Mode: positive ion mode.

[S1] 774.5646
184.074[20] (C5H15NO4P+)
383.258[1]
601.520[1] (C39H69O4+)
602.520[12]
756.559[2] (C42H79NO8P+ loss of H2O)
772.151[1]
774.564[100] (C42H81NO9P+ (precursor))
Assignment: Ion formula probably C42H81NO9P+. Another ion of the same compound would help confirm this. (p = 0.59). tR 5.5 min.

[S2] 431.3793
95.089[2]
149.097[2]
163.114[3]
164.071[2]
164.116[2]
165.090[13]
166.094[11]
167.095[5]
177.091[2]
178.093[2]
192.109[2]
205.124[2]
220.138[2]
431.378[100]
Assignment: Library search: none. No confident formula. Small ions: 149.097 C10H13O+. tR 6.2 min.

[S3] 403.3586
109.066[5]
135.081[3] (C9H11O+)
137.060[34] (C8H9O2+)
149.097[4]
151.076[2] (C9H11O2+)
193.122[2] (C12H17O2+)
207.139[2] (C13H19O2+)
221.161[2]
263.204[2]
277.220[2]
329.287[2]
333.276[2]
385.347[16] (C27H45O+ loss of H2O)
403.357[100] (C27H47O2+ (precursor))
Assignment: Tentatively delta-Tocopherol, Cc1cc(O)cc2c1OC(C)(CCCC(C)CCCC(C)CCCC(C)C)CC2 or a related isomer (C27H46O2, [M+H]+). This scan alone may not settle the call. (p = 0.56). tR 5.8 min.
Ranked candidates for C27H46O2 [M+H]+: delta-Tocopherol, Cc1cc(O)cc2c1OC(C)(CCCC(C)CCCC(C)CCCC(C)C)CC2: 0.38 | CC1=CC(=O)C=C(CCC(C)CCCC(C)CCCC(C)CCCC(C)C)C1=O (in silico): 0.05 | CC(=CCc1cc(O)c(C)cc1O)CCCC(C)CCCC(C)CCCC(C)C: 0.03 | Cc1c(O)ccc2c1CCC(C)(CCCC(C)CCCC(C)CCCC(C)C)O2: 0.03 | Cc1cc(O)cc2c1OC(C)C(CCCC(C)CCCC(C)CCCC(C)C)C2: 0.03 | something else: 0.48

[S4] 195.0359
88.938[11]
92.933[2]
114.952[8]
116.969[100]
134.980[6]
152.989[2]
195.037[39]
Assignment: Reads as inorganic or metal-containing ion. (p = 0.80). tR 5.2 min.

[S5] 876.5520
184.074[4]
293.209[2] (C16H30NaO3+)
547.413[2]
549.414[2]
559.368[2]
615.496[2]
659.447[2]
671.514[1]
693.486[14]
693.526[2]
817.476[15] (C47H71NaO8P+ loss of C3H9N)
841.620[2]
854.578[2]
876.552[100] (C50H80NNaO8P+ (precursor))
Assignment: C50H80NNaO8P+; most likely C50H80NO8P as [M+Na]+. No structure assigned. Class: Glycerophospholipids. (p = 0.76). tR 5.7 min.

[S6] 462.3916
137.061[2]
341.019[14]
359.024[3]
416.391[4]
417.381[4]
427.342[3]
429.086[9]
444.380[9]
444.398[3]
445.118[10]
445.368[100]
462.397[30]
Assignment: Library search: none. Tentative formulas, best first: C29H52NO3+, score 0.76. tR 6.0 min.

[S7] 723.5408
146.982[1]
360.259[1]
500.479[1] (C32H63NNaO+)
540.474[19] (C34H63NNaO2+)
664.467[30] (C36H68NNaO6P+ loss of C3H9N)
721.257[1]
723.541[100] (C39H77N2NaO6P+ (precursor))
Assignment: Tentatively the lipid SM 34:2;O2 (C39H77N2O6P, [M+Na]+). (p = 0.55). tR 5.3 min.

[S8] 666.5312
293.211[29] (C18H29O3+)
337.276[7]
339.289[23] (C21H39O3+)
351.250[5]
367.250[26]
491.372[18] (C30H51O5+)
531.401[26]
531.427[6] (C30H59O7+)
549.417[6] (C33H57O6+)
615.494[24]
621.308[5]
631.494[100] (C39H67O6+ loss of H2O + NH3)
649.502[13] (C39H69O7+ loss of NH3)
666.527[64] (C39H72NO7+ (precursor))
Assignment: Ion formula probably C39H72NO7+. tR 5.4 min.

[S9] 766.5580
184.072[10]
339.289[5] (C21H39O3+)
561.490[5]
573.489[7] (C37H65O4+)
575.503[7] (C37H67O4+)
577.519[100] (C37H69O4+)
583.462[6]
625.521[25]
707.465[8]
707.487[6] (C37H72O10P+ loss of C3H9N)
707.529[5]
708.547[28]
708.579[8]
748.555[5]
Assignment: Ion formula probably C40H81NO10P+. Class: Glycerophospholipids. (p = 0.81). tR 5.9 min.

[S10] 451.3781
151.074[16]
165.090[22]
177.091[19] (C11H13O2+)
191.104[7]
265.179[9] (C16H25O3+)
279.196[9] (C17H27O3+)
293.209[12]
307.225[10]
321.242[11] (C20H33O3+)
335.257[10] (C21H35O3+)
373.312[15] (C25H41O2+ loss of C3H10O2)
391.321[25] (C25H43O3+ loss of C3H8O)
409.331[47] (C25H45O4+ loss of C3H6)
451.379[100] (C28H51O4+ (precursor))
Assignment: Ion formula probably C28H51O4+. This scan alone may not settle the call. (p = 0.78). tR 5.6 min.

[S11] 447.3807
107.085[2] (C8H11+)
135.081[8] (C9H11O+)
163.075[7] (C10H11O2+)
163.111[2] (C11H15O+)
165.090[36] (C10H13O2+)
179.105[2]
195.038[2]
205.121[3]
383.371[2]
387.351[2]
401.378[3] (C28H49O+ loss of CH2O2)
405.369[3]
429.373[46] (C29H49O2+ loss of H2O)
447.383[100] (C29H51O3+ (precursor))
Assignment: C29H51O3+; most likely C29H50O3 as [M+H]+. No structure assigned. Class: Prenol lipids. (p = 0.84). tR 5.9 min.
Ranked candidates for C29H50O3 [M+H]+: Tocopherylquinone, CC1=C(C)C(=O)C(CCC(C)(O)CCCC(C)CCCC(C)CCCC(C)C)=C(C)C1=O: 0.50 | CC1=C(C)C(=O)C2(CCC(C)CCCC(C)CCCC(C)CCCC(C)C)OC2(C)C1=O: 0.06 | CC1=C(C)C2=C(CCC(C)(CCCC(C)CCCC(C)CCCC(C)C)O2)C(C)(O)C1=O: 0.06 | Cc1c(O)c(C)c2c(c1CO)OC(C)(CCCC(C)CCCC(C)CCCC(C)C)CC2: 0.05 | CC1=C(C)C(C)(O)C(=O)C2=C1OC(C)(CCCC(C)CCCC(C)CCCC(C)C)CC2: 0.04 | something else: 0.29

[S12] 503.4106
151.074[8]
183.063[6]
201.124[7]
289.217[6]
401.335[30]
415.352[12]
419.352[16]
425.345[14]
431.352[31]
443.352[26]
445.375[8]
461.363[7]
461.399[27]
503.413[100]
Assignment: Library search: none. No confident formula. Neutral losses: C2H2O to 461.399, C3H6 to 461.363. tR 5.7 min.

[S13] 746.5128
125.001[12]
166.065[5] (C12H8N+)
184.074[100] (C5H15NO4P+)
185.077[9]
339.290[8] (C21H39O3+)
361.277[11] (C26H35N+•)
385.274[9] (C25H37O3+)
386.244[10] (C20H37NO4P+)
549.498[6]
603.530[19]
605.501[7]
728.546[6]
732.553[18]
746.508[54] (C43H73NO7P+ (precursor))
Assignment: Ion formula probably C43H73NO7P+. Class: Glycerophospholipids. This scan alone may not settle the call. (p = 0.71). tR 6.0 min.

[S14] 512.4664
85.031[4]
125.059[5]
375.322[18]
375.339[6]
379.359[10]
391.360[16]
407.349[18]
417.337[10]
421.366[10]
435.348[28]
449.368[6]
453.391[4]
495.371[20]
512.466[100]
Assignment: Ion formula probably C31H62NO4+. This scan alone may not settle the call. tR 5.1 min.

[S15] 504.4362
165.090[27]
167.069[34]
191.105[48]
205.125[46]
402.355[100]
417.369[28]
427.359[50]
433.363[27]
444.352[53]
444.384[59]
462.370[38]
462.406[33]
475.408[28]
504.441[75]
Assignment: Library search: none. No confident formula. tR 5.7 min.

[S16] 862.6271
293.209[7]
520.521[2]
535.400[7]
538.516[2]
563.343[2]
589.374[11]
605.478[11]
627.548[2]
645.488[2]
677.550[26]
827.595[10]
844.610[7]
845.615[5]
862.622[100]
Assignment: The ion is C46H88NO13+. This scan alone may not settle the call. tR 5.9 min.

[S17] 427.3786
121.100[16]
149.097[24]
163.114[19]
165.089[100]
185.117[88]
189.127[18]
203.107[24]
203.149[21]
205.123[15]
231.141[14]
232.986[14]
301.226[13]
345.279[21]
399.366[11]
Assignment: Ion formula probably C26H51O4+. tR 5.6 min.

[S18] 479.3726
125.060[11] (C7H9O2+)
127.076[7] (C7H11O2+)
153.055[4] (C8H9O3+)
155.071[17] (C8H11O3+)
173.081[12] (C8H13O4+)
363.326[12] (C24H43O2+)
373.346[4] (C26H45O+)
391.358[13] (C26H47O2+ loss of C3H4O3)
401.343[5] (C27H45O2+ loss of C2H6O3)
419.353[31] (C27H47O3+ loss of C2H4O2)
433.369[12] (C28H49O3+ loss of CH2O2)
437.369[3]
461.362[11] (C29H49O4+ loss of H2O)
479.373[100] (C29H51O5+ (precursor))
Assignment: C29H51O5+; most likely C29H50O5 as [M+H]+. No structure assigned. (p = 0.81). tR 5.7 min.

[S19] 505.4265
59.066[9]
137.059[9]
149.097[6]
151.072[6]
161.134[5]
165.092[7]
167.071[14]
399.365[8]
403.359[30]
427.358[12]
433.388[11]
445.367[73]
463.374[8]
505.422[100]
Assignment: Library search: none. Tentative formulas, best first: C32H57O4+, score 0.55. Top candidate: [M+H]+ of C32H56O4. If C32H57O4+: main product ions: 445.367 C29H49O3+, 427.358 C29H47O2+, 403.359 C27H47O2+, 167.071 C9H11O3+, 165.092 C10H13O2+, 149.097 C10H13O+, 137.059 C8H9O2+. tR 6.0 min.

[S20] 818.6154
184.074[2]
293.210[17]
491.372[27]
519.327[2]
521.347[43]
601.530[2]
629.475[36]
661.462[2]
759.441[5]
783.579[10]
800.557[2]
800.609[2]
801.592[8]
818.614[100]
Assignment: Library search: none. No confident formula. Neutral losses: NH3 to 801.592, H2O + NH3 to 783.579. tR 5.7 min.

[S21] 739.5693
184.070[4]
185.084[4]
556.497[24]
556.551[10]
598.490[36]
598.510[12]
680.499[21] (C37H72NNaO6P+ loss of C3H9N)
680.535[11]
739.575[100] (C40H81N2NaO6P+ (precursor))
Assignment: Ion formula probably C40H81N2NaO6P+. (p = 0.88). tR 6.2 min.

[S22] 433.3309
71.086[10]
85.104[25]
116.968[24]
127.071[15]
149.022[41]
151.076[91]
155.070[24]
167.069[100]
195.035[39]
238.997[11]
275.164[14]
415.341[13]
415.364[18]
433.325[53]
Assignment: The ion is C27H45O4+. This scan alone may not settle the call. tR 5.2 min.

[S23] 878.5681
184.073[17]
293.205[3]
533.423[5]
547.367[5]
549.421[5]
551.432[3]
559.368[7]
695.498[24]
818.542[5]
819.492[22] (C47H73NaO8P+ loss of C3H9N)
843.634[9]
856.593[11]
860.606[3]
878.568[100] (C50H82NNaO8P+ (precursor))
Assignment: C50H82NNaO8P+; most likely C50H82NO8P as [M+Na]+. No structure assigned. (p = 0.76). tR 6.1 min.

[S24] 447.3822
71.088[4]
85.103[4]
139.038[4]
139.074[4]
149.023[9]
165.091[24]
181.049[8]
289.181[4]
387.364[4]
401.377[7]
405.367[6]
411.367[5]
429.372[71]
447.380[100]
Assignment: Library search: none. Tentative formulas, best first: C29H51O3+, score 0.93. Top candidate: [M+H]+ of C29H50O3. If C29H51O3+: assigned ions: 429.372 C29H49O2+, 401.377 C28H49O+, 387.364 C27H47O+, 165.091 C10H13O2+. Neutral losses: H2O to 429.372, CH2O2 to 401.377. tR 5.4 min.

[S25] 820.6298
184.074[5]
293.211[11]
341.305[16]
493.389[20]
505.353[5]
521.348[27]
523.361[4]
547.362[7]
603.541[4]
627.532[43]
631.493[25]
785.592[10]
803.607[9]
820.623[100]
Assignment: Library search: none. No confident formula. Neutral losses: NH3 to 803.607, H2O + NH3 to 785.592. tR 6.0 min.

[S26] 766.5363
184.073[7] (C5H15NO4P+)
293.212[5] (C18H29O3+)
337.275[5] (C21H37O3+)
493.282[4]
521.347[4]
576.510[4] (C33H71NO4P+)
577.508[11] (C36H67NO4+•)
605.476[6]
623.501[71]
625.522[10] (C41H69O4+)
731.533[4]
748.526[5] (C43H75NO7P+ loss of H2O)
749.517[14] (C43H74O8P+ loss of NH3)
766.537[100] (C43H77NO8P+ (precursor))
Assignment: Ion formula probably C43H77NO8P+. This scan alone may not settle the call. (p = 0.80). tR 5.5 min.

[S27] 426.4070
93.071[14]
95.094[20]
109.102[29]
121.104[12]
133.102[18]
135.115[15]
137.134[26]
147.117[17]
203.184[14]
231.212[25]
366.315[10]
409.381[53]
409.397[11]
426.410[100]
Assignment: Ion formula probably C30H52N+. This scan alone may not settle the call. tR 6.1 min.

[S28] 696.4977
91.062[1]
147.114[1]
157.102[2] (C12H13+)
161.134[1]
187.158[1]
203.186[1]
238.252[2] (C16H32N+)
256.266[2]
336.229[14] (C16H35NO4P+)
361.275[31] (C23H37O3+)
390.269[4]
555.482[8]
581.529[4]
696.500[100] (C39H71NO7P+ (precursor))
Assignment: Tentatively the lipid PE O-34:5 (C39H70NO7P, [M+H]+). (p = 0.52). tR 6.1 min.

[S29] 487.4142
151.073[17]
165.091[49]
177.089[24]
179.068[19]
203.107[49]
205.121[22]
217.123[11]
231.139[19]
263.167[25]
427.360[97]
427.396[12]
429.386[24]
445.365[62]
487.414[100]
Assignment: Ion formula probably C32H55O3+. Another ion of the same compound would help confirm this. tR 5.8 min.

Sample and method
Species named by the depositors: Homo sapiens/Rattus norvegicus
Sample: method: QTOF positive mode
Dataset: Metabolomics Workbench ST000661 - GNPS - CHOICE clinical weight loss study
